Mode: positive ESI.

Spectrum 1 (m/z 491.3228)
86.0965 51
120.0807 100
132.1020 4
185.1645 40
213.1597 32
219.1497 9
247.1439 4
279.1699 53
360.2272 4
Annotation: Tentatively CC(C)CC(N)C(=O)NC(CC(C)C)C(=O)NC(C(=O)NC(Cc1ccccc1)C(=O)O)C(C)C or a related isomer (C26H42N4O5, [M+H]+). Class: Polypeptides. Estimated probability 0.52. Elutes at 3.5 min.
Possible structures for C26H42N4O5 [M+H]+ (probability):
  CC(C)CC(N)C(=O)NC(C(=O)NC(CC(C)C)C(=O)NC(Cc1ccccc1)C(=O)O)C(C)C (in silico): 0.06
  CC(C)CC(N)C(=O)NC(CC(C)C)C(=O)NC(C(=O)NC(Cc1ccccc1)C(=O)O)C(C)C: 0.05
  not listed: 0.89
Peak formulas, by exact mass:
  86.0965: C5H12N+
  120.0807: C8H10N+
  132.1020: C6H14NO2+
  185.1645: C10H21N2O+
  213.1597: C11H21N2O2+
  219.1497: C13H19N2O+
  247.1439: C14H19N2O2+
  279.1699: C15H23N2O3+
  360.2272: C20H30N3O3+ (C6H13NO2 lost)

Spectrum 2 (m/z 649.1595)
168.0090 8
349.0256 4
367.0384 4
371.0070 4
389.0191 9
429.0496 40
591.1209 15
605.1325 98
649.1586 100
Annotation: Formula candidates: C31H29N4O10S+ 0.09. Elutes at 3.6 min.

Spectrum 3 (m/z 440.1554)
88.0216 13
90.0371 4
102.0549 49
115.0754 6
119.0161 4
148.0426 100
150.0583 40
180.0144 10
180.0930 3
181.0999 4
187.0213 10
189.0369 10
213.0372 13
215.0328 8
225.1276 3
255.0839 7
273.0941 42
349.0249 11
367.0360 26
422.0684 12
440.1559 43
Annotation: Formula candidates: C21H30NO5S2+ 0.09. Fragments with one fitting formula: 115.0754 C6H11O2+, 102.0549 C4H8NO2+. Elutes at 3.6 min.

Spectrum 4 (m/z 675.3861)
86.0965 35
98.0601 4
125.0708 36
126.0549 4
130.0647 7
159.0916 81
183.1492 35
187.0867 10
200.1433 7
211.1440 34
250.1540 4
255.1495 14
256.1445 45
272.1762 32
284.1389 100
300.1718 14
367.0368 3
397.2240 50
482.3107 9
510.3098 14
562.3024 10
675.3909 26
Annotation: Likely formula C37H50N6O6 ([M+H]+, ion C37H51N6O6+). Estimated probability 0.74. Elutes at 3.6 min.
Peak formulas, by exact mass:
  86.0965: C5H12N+
  98.0601: C5H8NO+
  125.0708: C6H9N2O+
  130.0647: C9H8N+
  159.0916: C10H11N2+
  183.1492: C10H19N2O+
  187.0867: C11H11N2O+
  200.1433: C14H18N+
  211.1440: C11H19N2O2+
  255.1495: C16H19N2O+
  256.1445: C15H18N3O+
  272.1762: C16H22N3O+
  284.1389: C16H18N3O2+
  300.1718: C19H24O3+•
  397.2240: C22H29N4O3+
  482.3107: C27H40N5O3+ (C10H11NO3 lost)
  562.3024: C31H40N5O5+ (C6H11NO lost)
  675.3909: C37H51N6O6+ precursor

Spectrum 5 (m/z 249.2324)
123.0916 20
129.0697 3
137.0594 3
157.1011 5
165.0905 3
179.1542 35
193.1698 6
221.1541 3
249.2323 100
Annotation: Likely formula C16H28N2 ([M+H]+, ion C16H29N2+). Estimated probability 0.79. Elutes at 3.7 min.
Peak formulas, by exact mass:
  123.0916: C7H11N2+ (C9H18 lost)
  129.0697: C10H9+ (C6H20N2 lost)
  179.1542: C11H19N2+ (C5H10 lost)
  193.1698: C12H21N2+ (C4H8 lost)
  249.2323: C16H29N2+ precursor

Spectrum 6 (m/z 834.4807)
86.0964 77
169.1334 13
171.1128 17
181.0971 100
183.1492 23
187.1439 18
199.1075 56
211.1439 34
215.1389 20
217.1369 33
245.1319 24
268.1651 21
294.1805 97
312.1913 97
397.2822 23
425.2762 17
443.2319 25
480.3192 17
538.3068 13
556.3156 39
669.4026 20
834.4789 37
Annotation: Fragments with one fitting formula: 171.1128 C8H15N2O2+, 169.1334 C9H17N2O+, 86.0964 C5H12N+. Possible markers: 86.0964 (leucine or isoleucine immonium). Elutes at 3.7 min.

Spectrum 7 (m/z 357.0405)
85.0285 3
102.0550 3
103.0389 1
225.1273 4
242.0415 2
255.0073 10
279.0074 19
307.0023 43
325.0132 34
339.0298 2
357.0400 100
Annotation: Formula candidates: C15H15Cl2N2O4+ 0.24. Neutral losses: CH4O to 325.0132. Fragments with one fitting formula: 102.0550 C4H8NO2+, 85.0285 C4H5O2+. Elutes at 3.8 min.

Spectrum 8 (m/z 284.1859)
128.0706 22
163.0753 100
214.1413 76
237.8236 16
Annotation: Ion formula probably C15H26NO4+. This scan alone may not settle the call. Elutes at 3.8 min.

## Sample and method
Source: Pseudomonas
Mass spectrometer: Q Exactive
Fraction: 16
Study: Fractions Pseudomonas
Keywords: Bioactivity guided fractionation
Repository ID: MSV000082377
